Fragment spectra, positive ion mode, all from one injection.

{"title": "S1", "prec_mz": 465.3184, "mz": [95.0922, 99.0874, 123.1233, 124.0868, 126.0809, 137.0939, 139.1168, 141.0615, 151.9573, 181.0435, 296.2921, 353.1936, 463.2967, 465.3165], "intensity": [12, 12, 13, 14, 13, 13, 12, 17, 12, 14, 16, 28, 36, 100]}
Low-mass fragments fit 124.0868 C6H10N3+. RT 9.6 min.

{"title": "S2", "prec_mz": 765.2579, "mz": [182.0559, 185.0451, 225.0547, 265.1042, 305.0883, 405.9750, 429.1791, 525.1547, 529.1939, 547.1781, 603.2019, 619.1686, 734.2546, 765.2603], "intensity": [10, 12, 11, 11, 10, 11, 11, 10, 10, 14, 16, 12, 10, 100], "annotation": ["", "C8H9O5+", "C14H9O3+", "C12H18NaO5+", "", "", "", "", "C24H33O13+", "C25H32NaO12+", "C28H36NaO13+ (C6H10O5 lost)", "", "", "C34H46NaO18+ precursor"]}
Tentative composition C34H46NaO18+. Confidence 0.55. RT 3.5 min.
Possible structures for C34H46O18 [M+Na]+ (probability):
  Eleutheroside E, COc1cc(C2OCC3C(c4cc(OC)c(OC5OC(CO)C(O)C(O)C5O)c(OC)c4)OCC23)cc(OC)c1OC1OC(CO)C(O)C(O)C1O 30%
  other 70%

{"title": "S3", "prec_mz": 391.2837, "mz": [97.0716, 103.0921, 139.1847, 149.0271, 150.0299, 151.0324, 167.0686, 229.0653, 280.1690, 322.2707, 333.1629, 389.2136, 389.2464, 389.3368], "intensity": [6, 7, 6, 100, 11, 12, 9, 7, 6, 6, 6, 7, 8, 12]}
Tentative composition C24H39O4+. Some main peaks are unassigned, so the spectrum may be mixed. RT 9.9 min.

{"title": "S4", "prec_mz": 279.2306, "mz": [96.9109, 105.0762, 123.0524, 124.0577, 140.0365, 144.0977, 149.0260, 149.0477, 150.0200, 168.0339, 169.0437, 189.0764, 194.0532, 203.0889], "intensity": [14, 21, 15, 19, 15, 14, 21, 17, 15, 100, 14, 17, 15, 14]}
No annotation. RT 7.3 min.

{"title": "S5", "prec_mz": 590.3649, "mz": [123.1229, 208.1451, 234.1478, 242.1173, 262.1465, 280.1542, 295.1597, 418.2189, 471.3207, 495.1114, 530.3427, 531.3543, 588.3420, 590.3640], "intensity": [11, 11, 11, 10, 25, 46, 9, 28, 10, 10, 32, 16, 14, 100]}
Precursor loses C2H4O2 to 530.3427. RT 8.9 min.

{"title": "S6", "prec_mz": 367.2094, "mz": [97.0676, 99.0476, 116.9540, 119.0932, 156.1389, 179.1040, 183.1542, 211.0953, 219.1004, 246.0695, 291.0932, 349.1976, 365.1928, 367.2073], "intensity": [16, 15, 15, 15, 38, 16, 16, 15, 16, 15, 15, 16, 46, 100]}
Tentative composition C18H32NaO6+. The call may need more than this one scan. Some main peaks are unassigned, so the spectrum may be mixed. RT 4.0 min.

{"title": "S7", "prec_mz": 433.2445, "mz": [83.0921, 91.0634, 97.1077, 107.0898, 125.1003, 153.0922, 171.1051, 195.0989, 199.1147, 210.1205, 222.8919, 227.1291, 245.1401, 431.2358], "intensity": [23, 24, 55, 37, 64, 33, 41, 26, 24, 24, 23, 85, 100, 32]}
No confident match or formula. RT 5.3 min.

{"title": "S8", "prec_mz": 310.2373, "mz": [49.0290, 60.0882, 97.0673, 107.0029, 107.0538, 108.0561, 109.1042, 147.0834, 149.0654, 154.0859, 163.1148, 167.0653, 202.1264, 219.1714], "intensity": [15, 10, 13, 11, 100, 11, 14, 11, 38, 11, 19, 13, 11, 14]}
Tentative composition C18H32NO3+. Some main peaks are unassigned, so the spectrum may be mixed. RT 7.6 min.

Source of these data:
Species: Mus musculus
Mass spectrometer: maXis
Run details: blank injection
Sample metadata: method: C18 reverse phase, ESI positive, maXis impact HD; material: duodenum tissue; extract: methanol-water (7:3)
Data set: GF vs. SPF Mouse Duodenum
Keywords: duodenum, bile acid, mice
